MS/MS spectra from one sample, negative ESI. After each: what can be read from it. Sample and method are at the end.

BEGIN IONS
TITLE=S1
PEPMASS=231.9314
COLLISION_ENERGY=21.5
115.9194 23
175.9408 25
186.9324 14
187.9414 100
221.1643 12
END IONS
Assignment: Likely inorganic or metal-containing ion. This scan alone may not settle the call. tR 19.1 min.

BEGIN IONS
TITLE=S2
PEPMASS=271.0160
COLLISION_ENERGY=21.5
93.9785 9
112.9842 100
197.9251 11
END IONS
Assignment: Likely inorganic or metal-containing ion. This scan alone may not settle the call. tR 19.1 min.

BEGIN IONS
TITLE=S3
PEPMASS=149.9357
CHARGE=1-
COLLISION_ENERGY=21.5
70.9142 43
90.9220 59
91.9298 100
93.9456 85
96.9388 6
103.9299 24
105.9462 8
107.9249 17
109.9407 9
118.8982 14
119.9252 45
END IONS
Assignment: Likely inorganic or metal-containing ion. tR 19.1 min.

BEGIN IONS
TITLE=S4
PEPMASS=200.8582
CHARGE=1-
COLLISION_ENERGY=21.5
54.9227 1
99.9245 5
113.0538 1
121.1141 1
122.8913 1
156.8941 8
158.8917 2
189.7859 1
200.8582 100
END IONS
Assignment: Likely inorganic or metal-containing ion. tR 19.1 min.

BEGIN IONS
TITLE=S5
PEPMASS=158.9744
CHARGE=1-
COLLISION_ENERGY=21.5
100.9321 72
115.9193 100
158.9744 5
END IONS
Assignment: Likely inorganic or metal-containing ion. tR 19.1 min.

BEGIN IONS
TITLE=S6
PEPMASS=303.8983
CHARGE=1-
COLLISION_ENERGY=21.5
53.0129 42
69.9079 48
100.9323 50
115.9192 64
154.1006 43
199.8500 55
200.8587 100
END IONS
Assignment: Likely inorganic or metal-containing ion. tR 19.1 min.

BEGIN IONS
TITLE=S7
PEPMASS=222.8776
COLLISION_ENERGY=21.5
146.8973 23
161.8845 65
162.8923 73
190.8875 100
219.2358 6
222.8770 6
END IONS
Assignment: Likely inorganic or metal-containing ion. tR 19.1 min.

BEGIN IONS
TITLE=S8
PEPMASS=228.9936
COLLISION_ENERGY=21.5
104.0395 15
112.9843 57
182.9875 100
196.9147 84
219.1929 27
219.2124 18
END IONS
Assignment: Ion formula probably C4H3F6O4-. Another ion of the same compound would help confirm this. The spectrum may be mixed. tR 19.1 min.

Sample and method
Species: Solanum lycopersicum
Acquired on: Thermo Q Exactive Plus Orbitrap
Sample metadata: treatment: control (no waterlogging); extract: isopropanol/chloroform/methanol lipid extraction; method: C30 reversed phase, negative mode; material: roots; strain: Moneymaker; chromatography: Reversed phase; Thermo Accucore C30 (150 x 2.1mm,2.6um)
Dataset: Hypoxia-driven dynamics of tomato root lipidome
